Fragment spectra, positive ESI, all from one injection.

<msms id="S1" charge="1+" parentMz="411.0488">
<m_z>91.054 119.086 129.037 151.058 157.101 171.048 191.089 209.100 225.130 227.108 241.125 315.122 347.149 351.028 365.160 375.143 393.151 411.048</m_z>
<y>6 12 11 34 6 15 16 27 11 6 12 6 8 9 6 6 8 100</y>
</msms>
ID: Precursor loses C2H4O2 to 351.028. Low-mass fragments fit 157.101 C12H13+, 119.086 C9H11+, 91.054 C7H7+. Possible markers: 91.054 (benzyl or tropylium). Tentative formulas, best first: C16H20BrN4O2S+, score 0.24. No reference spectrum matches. RT = 340 s

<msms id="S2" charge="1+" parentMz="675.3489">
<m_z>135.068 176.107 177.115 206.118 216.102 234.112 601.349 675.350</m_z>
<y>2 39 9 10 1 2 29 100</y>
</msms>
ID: Precursor loses C2H2O3 to 601.349. Tentative formulas, best first: C35H51N2O11+, score 0.25. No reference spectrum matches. RT = 346 s

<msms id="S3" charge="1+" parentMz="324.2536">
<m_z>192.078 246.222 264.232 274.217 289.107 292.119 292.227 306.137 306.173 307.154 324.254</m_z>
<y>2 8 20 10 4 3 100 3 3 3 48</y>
<assignment>"" "C17H28N+ (loss of C2H6O3)" "C17H30NO+ (loss of C2H4O2)" "C18H28NO+ (loss of CH6O2)" "" "" "C18H30NO2+ (loss of CH4O)" "" "" "" "C19H34NO3+ (precursor)"</assignment>
</msms>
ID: Ion C19H34NO3+, likely [M+H]+ of C19H33NO3; structure open. RT = 346 s

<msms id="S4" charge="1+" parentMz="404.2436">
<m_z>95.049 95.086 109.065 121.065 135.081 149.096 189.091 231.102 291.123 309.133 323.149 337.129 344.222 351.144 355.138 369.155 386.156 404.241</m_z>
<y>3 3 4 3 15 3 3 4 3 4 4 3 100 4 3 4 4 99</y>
<assignment>"" "" "" "" "C9H11O+" "" "" "" "" "" "" "" "C21H30NO3+ (loss of C2H4O2)" "" "" "" "" "C23H34NO5+ (precursor)"</assignment>
</msms>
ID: Ion C23H34NO5+, likely [M+H]+ of C23H33NO5; structure open. RT = 348 s

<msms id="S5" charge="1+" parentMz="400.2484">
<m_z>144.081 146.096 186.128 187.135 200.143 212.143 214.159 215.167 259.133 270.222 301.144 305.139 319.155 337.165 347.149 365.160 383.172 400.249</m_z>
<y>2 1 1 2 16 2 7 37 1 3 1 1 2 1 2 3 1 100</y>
<assignment>"C10H10N+" "" "" "" "C14H18N+" "C15H18N+" "C15H20N+" "C15H21N+•" "" "C19H28N+" "" "" "" "" "" "" "" "C24H34NO4+ (precursor)"</assignment>
</msms>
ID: Ion formula probably C24H34NO4+. RT = 348 s

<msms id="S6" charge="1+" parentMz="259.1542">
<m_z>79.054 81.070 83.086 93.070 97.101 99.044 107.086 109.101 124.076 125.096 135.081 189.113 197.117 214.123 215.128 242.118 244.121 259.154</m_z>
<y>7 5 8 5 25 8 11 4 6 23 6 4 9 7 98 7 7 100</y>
<assignment>"C6H7+" "C6H9+" "C6H11+" "C7H9+" "C7H13+" "C5H7O2+" "C8H11+" "C8H13+" "" "C8H13O+" "C9H11O+" "" "C11H17O3+ (loss of C2H6O2)" "" "C11H19O4+ (loss of C2H4O)" "" "" "C13H23O5+ (precursor)"</assignment>
</msms>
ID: Tentatively 1,4,7-trioxacyclohexadecane-8,16-dione, O=C1CCCCCCCC(=O)OCCOCCO1 or a related isomer (C13H22O5, [M+H]+). RT = 349 s.
Structure candidates, most likely first: 1,4,7-trioxacyclohexadecane-8,16-dione, O=C1CCCCCCCC(=O)OCCOCCO1 as [M+H]+, p=38%; 9-[2-(2-hydroxyethoxy)ethoxy]-9-oxononanoic acid, O=C(O)CCCCCCCC(=O)OCCOCCO as [M+H-H2O]+, p=5%; bis(2-hydroxyethyl) nonanedioate, O=C(CCCCCCCC(=O)OCCO)OCCO as [M+H-H2O]+, p=4%; something else, p=53%

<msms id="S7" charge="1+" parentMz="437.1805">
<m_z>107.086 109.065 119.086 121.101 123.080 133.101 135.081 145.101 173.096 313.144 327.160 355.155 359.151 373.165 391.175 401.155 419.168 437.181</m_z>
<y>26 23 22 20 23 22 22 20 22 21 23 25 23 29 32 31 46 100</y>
<assignment>"C8H11+" "C7H9O+" "C9H11+" "C9H13+" "C8H11O+" "C10H13+" "C9H11O+" "C11H13+" "C12H13O+" "C19H21O4+" "C20H23O4+" "C21H23O5+ (loss of CH6O4)" "" "C21H25O6+ (loss of CH2O2 + H2O)" "C21H27O7+ (loss of CH2O2)" "" "" "C22H29O9+ (precursor)"</assignment>
</msms>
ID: Ion C22H29O9+, likely [M+H]+ of C22H28O9; structure open. Class: Prenol lipids. RT = 354 s

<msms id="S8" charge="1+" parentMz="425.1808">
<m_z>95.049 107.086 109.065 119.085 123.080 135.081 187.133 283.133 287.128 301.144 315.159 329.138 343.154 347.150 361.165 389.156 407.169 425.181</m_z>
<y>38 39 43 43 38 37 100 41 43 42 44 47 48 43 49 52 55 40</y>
<assignment>"C6H7O+" "C8H11+" "C7H9O+" "C9H11+" "C8H11O+" "C9H11O+" "C10H19O3+" "C18H19O3+" "C17H19O4+" "C18H21O4+" "C19H23O4+" "C19H21O5+ (loss of C2H8O4)" "C20H23O5+ (loss of CH6O4)" "C19H23O6+ (loss of C2H6O3)" "C20H25O6+ (loss of CH2O2 + H2O)" "" "C21H27O8+ (loss of H2O)" "C21H29O9+ (precursor)"</assignment>
</msms>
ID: Ion C21H29O9+, likely [M+H]+ of C21H28O9; structure open. RT = 354 s

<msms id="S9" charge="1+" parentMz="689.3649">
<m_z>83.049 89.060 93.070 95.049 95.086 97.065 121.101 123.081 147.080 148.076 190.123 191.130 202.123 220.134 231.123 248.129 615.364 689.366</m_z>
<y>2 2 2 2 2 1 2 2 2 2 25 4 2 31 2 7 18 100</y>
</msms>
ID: Precursor loses C2H2O3 to 615.364. Low-mass fragments fit 123.081 C8H11O+, 121.101 C9H13+, 95.086 C7H11+, 95.049 C6H7O+, 93.070 C7H9+, 89.060 C4H9O2+, 83.049 C5H7O+. Tentative formulas, best first: C36H53N2O11+, score 0.27. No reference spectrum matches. RT = 358 s

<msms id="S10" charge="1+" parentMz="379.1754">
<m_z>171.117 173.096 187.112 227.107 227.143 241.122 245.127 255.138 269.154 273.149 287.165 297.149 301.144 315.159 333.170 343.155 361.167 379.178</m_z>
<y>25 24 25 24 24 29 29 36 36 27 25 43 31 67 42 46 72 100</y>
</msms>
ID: Precursor loses 2 H2O to 343.155, CH2O2 to 333.170, CH2O2 + H2O to 315.159. Low-mass fragments fit 171.117 C13H15+. No confident formula. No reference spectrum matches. RT = 360 s

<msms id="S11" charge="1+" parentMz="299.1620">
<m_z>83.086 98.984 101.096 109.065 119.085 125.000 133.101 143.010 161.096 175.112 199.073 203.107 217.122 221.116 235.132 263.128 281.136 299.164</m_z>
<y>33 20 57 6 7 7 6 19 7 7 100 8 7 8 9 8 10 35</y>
<assignment>"C6H11+" "H4O4P+" "C6H13O+" "C7H9O+" "C9H11+" "C2H6O4P+" "C10H13+" "C2H8O5P+" "C11H13O+" "" "C6H16O5P+" "" "" "" "" "" "" "C12H28O6P+ (precursor)"</assignment>
</msms>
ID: [M+H]+ of C12H27O6P; probably Bis(2-butoxyethyl) hydrogen phosphate, CCCCOCCOP(=O)(O)OCCOCCCC or a near isomer. Class: Organic phosphoric acids and derivatives. RT = 363 s.
Structure candidates for C12H27O6P [M+H]+, most likely first: Bis(2-butoxyethyl) hydrogen phosphate, CCCCOCCOP(=O)(O)OCCOCCCC, p=28%; something else, p=72%

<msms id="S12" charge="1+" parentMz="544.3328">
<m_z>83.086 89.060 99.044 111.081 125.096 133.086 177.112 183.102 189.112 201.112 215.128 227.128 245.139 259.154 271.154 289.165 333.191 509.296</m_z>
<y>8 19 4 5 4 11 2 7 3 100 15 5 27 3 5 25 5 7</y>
<assignment>"C6H11+" "C4H9O2+" "" "C7H11O+" "" "C6H13O3+" "" "C10H15O3+" "" "C10H17O4+" "C11H19O4+" "C12H19O4+" "C12H21O5+" "" "C14H23O5+" "C14H25O6+" "" "C24H45O11+ (loss of H2O + NH3)"</assignment>
</msms>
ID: Tentatively O=C(CCCCCCC(=O)OCCOCCOCCOCCO)OCCOCCOCCOCCO (C24H46O12, [M+NH4]+). Class: Fatty Acyls. RT = 364 s.
Structure candidates for C24H46O12 [M+NH4]+, most likely first: O=C(CCCCCCC(=O)OCCOCCOCCOCCO)OCCOCCOCCOCCO, p=61%; something else, p=39%

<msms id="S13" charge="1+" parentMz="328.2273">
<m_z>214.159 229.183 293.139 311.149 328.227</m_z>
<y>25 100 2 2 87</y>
<assignment>"C15H20N+" "C16H23N+•" "" "" "C21H30NO2+ (precursor)"</assignment>
</msms>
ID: Ion formula probably C21H30NO2+. RT = 368 s

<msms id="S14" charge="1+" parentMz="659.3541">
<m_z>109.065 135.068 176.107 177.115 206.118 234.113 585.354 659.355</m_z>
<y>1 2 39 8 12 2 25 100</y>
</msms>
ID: Precursor loses C2H2O3 to 585.354. Tentative formulas, best first: C35H51N2O10+, score 0.30. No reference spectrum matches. RT = 372 s

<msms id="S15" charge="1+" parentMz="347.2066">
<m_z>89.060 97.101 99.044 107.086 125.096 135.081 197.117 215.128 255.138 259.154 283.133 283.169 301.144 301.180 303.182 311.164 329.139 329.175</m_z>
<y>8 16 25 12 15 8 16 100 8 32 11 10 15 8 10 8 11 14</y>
<assignment>"C4H9O2+" "C7H13+" "C5H7O2+" "C8H11+" "C8H13O+" "C9H11O+" "C11H17O3+" "C11H19O4+" "" "C13H23O5+ (loss of C4H8O2)" "" "" "" "" "" "" "" ""</assignment>
</msms>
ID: Tentatively 1,4,7,10,13-pentaoxacyclodocosane-14,22-dione, O=C1CCCCCCCC(=O)OCCOCCOCCOCCO1 or a related isomer (C17H30O7, [M+H]+). RT = 372 s.
Structure candidates, most likely first: 1,4,7,10,13-pentaoxacyclodocosane-14,22-dione, O=C1CCCCCCCC(=O)OCCOCCOCCOCCO1 as [M+H]+, p=22%; bis[2-(2-hydroxyethoxy)ethyl] nonanedioate, O=C(CCCCCCCC(=O)OCCOCCO)OCCOCCO as [M+H-H2O]+, p=6%; something else, p=72%

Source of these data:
Source given for the study: environmental samples
MS platform: Q Exactive
This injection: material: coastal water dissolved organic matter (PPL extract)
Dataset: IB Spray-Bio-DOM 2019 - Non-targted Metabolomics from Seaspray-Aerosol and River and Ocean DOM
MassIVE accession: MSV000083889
